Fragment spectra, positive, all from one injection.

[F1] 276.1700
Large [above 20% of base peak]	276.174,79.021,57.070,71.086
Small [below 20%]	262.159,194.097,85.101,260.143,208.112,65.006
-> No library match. No formula scored well. Fragments with one fitting formula: 85.101 C6H13+, 71.086 C5H11+, 57.070 C4H9+. tR 5.2 min.

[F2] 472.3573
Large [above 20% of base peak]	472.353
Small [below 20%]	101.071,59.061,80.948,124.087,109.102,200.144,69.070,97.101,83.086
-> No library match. No formula scored well. Fragments with one fitting formula: 109.102 C8H13+, 101.071 C4H9N2O+, 97.101 C7H13+, 83.086 C6H11+, 69.070 C5H9+, 59.061 C2H7N2+. tR 5.3 min.

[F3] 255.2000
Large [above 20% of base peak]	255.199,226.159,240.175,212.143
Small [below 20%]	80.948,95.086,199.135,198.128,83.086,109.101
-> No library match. No formula scored well. tR 5.3 min.

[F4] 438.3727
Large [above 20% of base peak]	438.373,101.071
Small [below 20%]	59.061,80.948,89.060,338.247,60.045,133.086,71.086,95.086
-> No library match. No formula scored well. Fragments with one fitting formula: 101.071 C4H9N2O+, 95.086 C7H11+, 89.060 C4H9O2+, 71.086 C5H11+, 60.045 C2H6NO+, 59.061 C2H7N2+. tR 5.3 min.

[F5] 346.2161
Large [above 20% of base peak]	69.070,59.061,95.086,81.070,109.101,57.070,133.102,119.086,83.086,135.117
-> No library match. Ranked ion formulas (unconfirmed): C16H32N3O3S+ (91% of fragment height). Fragments with one fitting formula: 135.117 C10H15+, 133.102 C10H13+, 119.086 C9H11+, 109.101 C8H13+, 95.086 C7H11+, 83.086 C6H11+, 81.070 C6H9+, 69.070 C5H9+, 59.061 C2H7N2+, 57.070 C4H9+. tR 5.3 min.

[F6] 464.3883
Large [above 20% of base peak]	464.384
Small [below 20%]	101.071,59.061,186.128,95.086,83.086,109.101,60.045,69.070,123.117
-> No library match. No formula scored well. Fragments with one fitting formula: 123.117 C9H15+, 109.101 C8H13+, 101.071 C4H9N2O+, 95.086 C7H11+, 83.086 C6H11+, 69.070 C5H9+, 60.045 C2H6NO+, 59.061 C2H7N2+. tR 5.4 min.

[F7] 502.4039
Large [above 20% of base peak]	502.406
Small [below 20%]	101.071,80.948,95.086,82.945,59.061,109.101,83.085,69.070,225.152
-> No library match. No formula scored well. Fragments with one fitting formula: 109.101 C8H13+, 101.071 C4H9N2O+, 95.086 C7H11+, 83.085 C6H11+, 69.070 C5H9+, 59.061 C2H7N2+. tR 5.4 min.

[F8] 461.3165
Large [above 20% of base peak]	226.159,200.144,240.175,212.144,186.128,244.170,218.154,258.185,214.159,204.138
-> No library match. Ranked ion formulas (unconfirmed): C30H41N2O2+ (96% of fragment height). The first would be C30H40N2O2 as [M+H]+. Under C30H41N2O2+: fragments: 258.185 C17H24NO+, 244.170 C16H22NO+, 240.175 C17H22N+, 226.159 C16H20N+, 218.154 C14H20NO+, 214.159 C15H20N+, 212.144 C15H18N+, 204.138 C13H18NO+, 200.144 C14H18N+, 186.128 C13H16N+. tR 5.4 min.

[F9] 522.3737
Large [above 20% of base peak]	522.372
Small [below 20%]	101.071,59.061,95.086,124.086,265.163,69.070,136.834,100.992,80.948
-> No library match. No formula scored well. Fragments with one fitting formula: 124.086 C6H10N3+, 101.071 C4H9N2O+, 95.086 C7H11+, 69.070 C5H9+, 59.061 C2H7N2+. tR 5.5 min.

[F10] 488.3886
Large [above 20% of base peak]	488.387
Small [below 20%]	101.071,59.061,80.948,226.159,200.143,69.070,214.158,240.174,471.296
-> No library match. No formula scored well. Fragments with one fitting formula: 101.071 C4H9N2O+, 69.070 C5H9+, 59.061 C2H7N2+. tR 5.5 min.

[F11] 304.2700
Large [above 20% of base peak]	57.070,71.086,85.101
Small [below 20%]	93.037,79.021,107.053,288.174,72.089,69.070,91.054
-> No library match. No formula scored well. Fragments with one fitting formula: 91.054 C7H7+, 85.101 C6H13+, 71.086 C5H11+, 69.070 C5H9+, 57.070 C4H9+. tR 5.5 min.

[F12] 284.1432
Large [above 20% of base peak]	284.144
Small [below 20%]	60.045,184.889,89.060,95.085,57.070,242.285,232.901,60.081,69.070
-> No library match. No formula scored well. Fragments with one fitting formula: 95.085 C7H11+, 89.060 C4H9O2+, 69.070 C5H9+, 60.081 C3H10N+, 60.045 C2H6NO+, 57.070 C4H9+. tR 5.5 min.

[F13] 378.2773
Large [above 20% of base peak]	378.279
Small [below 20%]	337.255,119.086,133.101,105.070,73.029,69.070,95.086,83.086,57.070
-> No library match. Ranked ion formulas (unconfirmed): C26H36NO+ (86% of fragment height). The first would be C26H35NO as [M+H]+. Under C26H36NO+: peaks explained: 337.255 C24H33O+, 133.101 C10H13+, 119.086 C9H11+, 105.070 C8H9+, 95.086 C7H11+, 83.086 C6H11+, 69.070 C5H9+, 57.070 C4H9+. tR 5.5 min.

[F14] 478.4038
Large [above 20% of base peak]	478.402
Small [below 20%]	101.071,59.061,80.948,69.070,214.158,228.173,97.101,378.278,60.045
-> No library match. No formula scored well. Fragments with one fitting formula: 101.071 C4H9N2O+, 97.101 C7H13+, 69.070 C5H9+, 60.045 C2H6NO+, 59.061 C2H7N2+. tR 5.5 min.

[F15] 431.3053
Large [above 20% of base peak]	200.143 [C14H18N+],186.128 [C13H16N+],214.159 [C15H20N+],228.175 [C16H22N+],101.071 [C4H9N2O+],172.112 [C12H14N+],431.306 [C29H39N2O+ precursor],216.139 [C14H18NO+],202.122 [C13H16NO+],188.107 [C12H14NO+]
-> Ion formula probably C29H39N2O+. (p = 0.54). tR 5.6 min.

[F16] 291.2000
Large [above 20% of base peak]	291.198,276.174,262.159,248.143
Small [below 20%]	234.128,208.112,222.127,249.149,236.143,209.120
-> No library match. No formula scored well. tR 5.6 min.

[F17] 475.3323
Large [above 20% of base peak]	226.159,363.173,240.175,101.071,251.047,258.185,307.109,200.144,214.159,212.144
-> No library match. No formula scored well. Fragments with one fitting formula: 101.071 C4H9N2O+. tR 5.6 min.

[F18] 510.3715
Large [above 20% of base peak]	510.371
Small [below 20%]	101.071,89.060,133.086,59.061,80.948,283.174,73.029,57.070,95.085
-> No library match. No formula scored well. Fragments with one fitting formula: 101.071 C4H9N2O+, 95.085 C7H11+, 89.060 C4H9O2+, 73.029 C3H5O2+, 59.061 C2H7N2+, 57.070 C4H9+. tR 5.6 min.

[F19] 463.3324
Large [above 20% of base peak]	214.159 [C15H20N+],200.144 [C14H18N+],232.170 [C15H22NO+],228.175 [C16H22N+],218.154 [C14H20NO+],246.185 [C16H24NO+],101.071 [C4H9N2O+],186.128 [C13H16N+],242.190 [C17H24N+],204.138 [C13H18NO+]
-> Ion formula probably C30H43N2O2+. (p = 0.84). tR 5.6 min.

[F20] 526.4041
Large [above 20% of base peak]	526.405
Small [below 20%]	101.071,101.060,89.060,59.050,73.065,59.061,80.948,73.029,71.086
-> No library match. No formula scored well. Fragments with one fitting formula: 101.071 C4H9N2O+, 89.060 C4H9O2+, 73.065 C4H9O+, 73.029 C3H5O2+, 71.086 C5H11+, 59.061 C2H7N2+, 59.050 C3H7O+. tR 5.6 min.

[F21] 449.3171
Large [above 20% of base peak]	200.144 [C14H18N+],186.128 [C13H16N+],172.113 [C12H14N+],101.071 [C4H9N2O+],214.159 [C15H20N+],232.170 [C15H22NO+],246.185 [C16H24NO+],218.154 [C14H20NO+],204.139 [C13H18NO+],228.175 [C16H22N+]
-> Ion C29H41N2O2+, likely [M+H]+ of C29H40N2O2; structure open. (p = 0.76). tR 5.6 min.

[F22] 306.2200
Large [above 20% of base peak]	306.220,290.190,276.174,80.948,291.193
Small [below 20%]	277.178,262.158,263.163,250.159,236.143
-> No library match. No formula scored well. tR 5.6 min.

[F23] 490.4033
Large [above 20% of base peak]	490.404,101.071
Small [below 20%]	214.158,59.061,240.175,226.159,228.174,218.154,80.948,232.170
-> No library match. No formula scored well. Fragments with one fitting formula: 101.071 C4H9N2O+, 59.061 C2H7N2+. tR 5.6 min.

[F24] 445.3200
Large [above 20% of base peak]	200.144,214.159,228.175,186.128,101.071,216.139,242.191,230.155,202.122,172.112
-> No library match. No formula scored well. Fragments with one fitting formula: 172.112 C12H14N+, 101.071 C4H9N2O+. tR 5.7 min.

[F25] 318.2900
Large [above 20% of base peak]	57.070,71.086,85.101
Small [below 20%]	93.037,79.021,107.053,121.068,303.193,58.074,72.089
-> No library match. Ranked ion formulas (unconfirmed): C20H36N3+ (43% of fragment height). Fragments with one fitting formula: 85.101 C6H13+, 71.086 C5H11+, 57.070 C4H9+. tR 5.7 min.

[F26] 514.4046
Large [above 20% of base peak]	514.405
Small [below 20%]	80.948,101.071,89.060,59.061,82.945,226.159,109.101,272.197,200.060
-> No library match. No formula scored well. Fragments with one fitting formula: 109.101 C8H13+, 101.071 C4H9N2O+, 89.060 C4H9O2+, 59.061 C2H7N2+. tR 5.7 min.

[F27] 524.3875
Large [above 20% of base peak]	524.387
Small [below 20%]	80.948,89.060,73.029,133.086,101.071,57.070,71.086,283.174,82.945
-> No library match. No formula scored well. Fragments with one fitting formula: 101.071 C4H9N2O+, 89.060 C4H9O2+, 73.029 C3H5O2+, 71.086 C5H11+, 57.070 C4H9+. tR 5.8 min.

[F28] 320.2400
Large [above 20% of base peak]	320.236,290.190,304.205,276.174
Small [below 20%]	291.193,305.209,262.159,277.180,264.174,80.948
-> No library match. No formula scored well. tR 5.8 min.

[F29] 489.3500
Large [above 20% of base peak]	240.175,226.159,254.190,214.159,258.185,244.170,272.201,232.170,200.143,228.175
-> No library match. Ranked ion formulas (unconfirmed): C32H45N2O2+ (100% of fragment height). tR 5.8 min.

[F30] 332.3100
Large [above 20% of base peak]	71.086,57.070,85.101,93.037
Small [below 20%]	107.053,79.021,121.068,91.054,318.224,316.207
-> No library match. No formula scored well. Fragments with one fitting formula: 91.054 C7H7+, 85.101 C6H13+, 71.086 C5H11+, 57.070 C4H9+. tR 5.9 min.

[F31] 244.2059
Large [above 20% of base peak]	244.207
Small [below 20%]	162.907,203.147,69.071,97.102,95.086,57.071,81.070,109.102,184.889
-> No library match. No formula scored well. Fragments with one fitting formula: 109.102 C8H13+, 97.102 C7H13+, 95.086 C7H11+, 81.070 C6H9+, 69.071 C5H9+, 57.071 C4H9+. tR 5.9 min.

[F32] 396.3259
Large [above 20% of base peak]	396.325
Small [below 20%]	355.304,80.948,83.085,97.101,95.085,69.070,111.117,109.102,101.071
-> Composition C27H42NO+; not identified further. A better scan would help confirm this. tR 5.9 min.

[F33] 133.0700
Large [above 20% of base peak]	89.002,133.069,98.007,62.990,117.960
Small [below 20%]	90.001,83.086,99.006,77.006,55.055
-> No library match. No formula scored well. Fragments with one fitting formula: 83.086 C6H11+, 55.055 C4H7+. tR 5.9 min.

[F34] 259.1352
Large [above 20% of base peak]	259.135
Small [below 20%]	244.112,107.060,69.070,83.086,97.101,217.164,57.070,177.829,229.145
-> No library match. No formula scored well. Fragments with one fitting formula: 97.101 C7H13+, 83.086 C6H11+, 69.070 C5H9+, 57.070 C4H9+. tR 6.0 min.

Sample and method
Source given for the study: environmental samples
Instrument: Q Exactive
Study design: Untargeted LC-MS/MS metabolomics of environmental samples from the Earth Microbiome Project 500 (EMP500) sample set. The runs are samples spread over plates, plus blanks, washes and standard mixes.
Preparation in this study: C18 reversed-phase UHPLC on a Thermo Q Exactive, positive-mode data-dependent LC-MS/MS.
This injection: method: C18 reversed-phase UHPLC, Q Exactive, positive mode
Title: EMP 500 Metabolomics
Accession: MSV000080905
